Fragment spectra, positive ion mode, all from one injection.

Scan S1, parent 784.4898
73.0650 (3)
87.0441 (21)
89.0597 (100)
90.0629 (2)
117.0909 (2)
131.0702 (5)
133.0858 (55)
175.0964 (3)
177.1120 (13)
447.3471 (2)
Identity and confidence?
Likely HO-PEG17-OH, OCCOCCOCCOCCOCCOCCOCCOCCOCCOCCOCCOCCOCCOCCOCCOCCOCCO (C34H70O18, [M+NH4]+). RT = 198 s.
Chance of each structure for C34H70O18 [M+NH4]+: HO-PEG17-OH, OCCOCCOCCOCCOCCOCCOCCOCCOCCOCCOCCOCCOCCOCCOCCOCCOCCO 0.87; not listed 0.13
Assigned peaks: 87.0441: C4H7O2+; 89.0597: C4H9O2+ (*CCOCCO); 131.0702: C6H11O3+; 177.1120: C8H17O4+ (*CCOCCOCCOCCO)

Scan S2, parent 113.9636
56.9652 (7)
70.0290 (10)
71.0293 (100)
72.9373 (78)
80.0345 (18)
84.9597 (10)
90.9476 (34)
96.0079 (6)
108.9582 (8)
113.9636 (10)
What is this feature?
No confident formula. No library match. RT = 199 s

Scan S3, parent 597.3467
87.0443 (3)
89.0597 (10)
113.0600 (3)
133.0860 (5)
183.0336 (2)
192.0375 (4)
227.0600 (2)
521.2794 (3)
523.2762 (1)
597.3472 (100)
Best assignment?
Small ions: 113.0600 C6H9O2+, 89.0597 C4H9O2+, 87.0443 C4H7O2+. No confident formula. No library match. RT = 200 s

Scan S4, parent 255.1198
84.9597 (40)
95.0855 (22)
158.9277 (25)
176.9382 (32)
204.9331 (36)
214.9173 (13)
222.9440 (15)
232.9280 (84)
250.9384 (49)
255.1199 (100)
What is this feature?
Reads as inorganic or metal-containing ion. RT = 201 s

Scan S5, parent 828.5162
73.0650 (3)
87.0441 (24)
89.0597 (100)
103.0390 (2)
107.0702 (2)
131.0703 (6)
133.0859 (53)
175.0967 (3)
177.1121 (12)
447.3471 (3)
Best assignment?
Likely OCCOCCOCCOCCOCCOCCOCCOCCOCCOCCOCCOCCOCCOCCOCCOCCOCCOCCO (C36H74O19, [M+NH4]+). RT = 202 s.
Chance of each structure for C36H74O19 [M+NH4]+: OCCOCCOCCOCCOCCOCCOCCOCCOCCOCCOCCOCCOCCOCCOCCOCCOCCOCCO 0.70; not listed 0.30
Assigned peaks: 87.0441: C4H7O2+; 89.0597: C4H9O2+ (*CCOCCO); 131.0703: C6H11O3+; 177.1121: C8H17O4+ (*CCOCCOCCOCCO)

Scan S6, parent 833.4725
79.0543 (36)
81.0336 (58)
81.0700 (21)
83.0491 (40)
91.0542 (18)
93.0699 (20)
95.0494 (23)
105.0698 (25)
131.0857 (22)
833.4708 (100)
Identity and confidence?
Tentatively OCCOCCOCCOCCOCCOCCOCCOCCOCCOCCOCCOCCOCCOCCOCCOCCOCCOCCO (C36H74O19, [M+Na]+). This ion alone may not settle the call. RT = 202 s.
Assigned peaks: 79.0543: C6H7+; 81.0336: C5H5O+; 81.0700: C6H9+; 83.0491: C5H7O+; 91.0542: C7H7+; 93.0699: C7H9+; 95.0494: C6H7O+; 105.0698: C8H9+; 131.0857: C10H11+; 833.4708: precursor

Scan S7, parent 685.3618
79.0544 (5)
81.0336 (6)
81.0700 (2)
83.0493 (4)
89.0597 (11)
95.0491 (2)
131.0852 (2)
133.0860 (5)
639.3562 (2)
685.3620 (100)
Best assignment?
Ion formula probably C29H58NaO16+. This ion alone may not settle the call. RT = 202 s.
Assigned peaks: 79.0544: C6H7+; 81.0336: C5H5O+; 81.0700: C6H9+; 83.0493: C5H7O+; 89.0597: C4H9O2+; 95.0491: C6H7O+; 131.0852: C10H11+; 639.3562: C28H56NaO14+; 685.3620: precursor

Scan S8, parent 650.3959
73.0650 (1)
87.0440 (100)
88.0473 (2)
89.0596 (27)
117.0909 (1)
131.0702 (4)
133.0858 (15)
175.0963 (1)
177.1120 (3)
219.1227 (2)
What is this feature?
Likely CC(=O)OCCOCCOCCOCCOCCOCCOCCOCCOCCOCCOCCOCCOCCO (C28H56O15, [M+NH4]+). RT = 203 s.
Chance of each structure for C28H56O15 [M+NH4]+: CC(=O)OCCOCCOCCOCCOCCOCCOCCOCCOCCOCCOCCOCCOCCO 0.75; not listed 0.25
Assigned peaks: 87.0440: C4H7O2+; 89.0596: C4H9O2+; 131.0702: C6H11O3+

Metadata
Species: Homo sapiens
Acquired on: Q Exactive
Study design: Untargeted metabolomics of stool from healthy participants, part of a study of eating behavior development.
Extract: ethanol-water (9:1)
Material: stool
Method: C18 RP-UHPLC, Q Exactive, positive mode
Clinical group: healthy
Dataset: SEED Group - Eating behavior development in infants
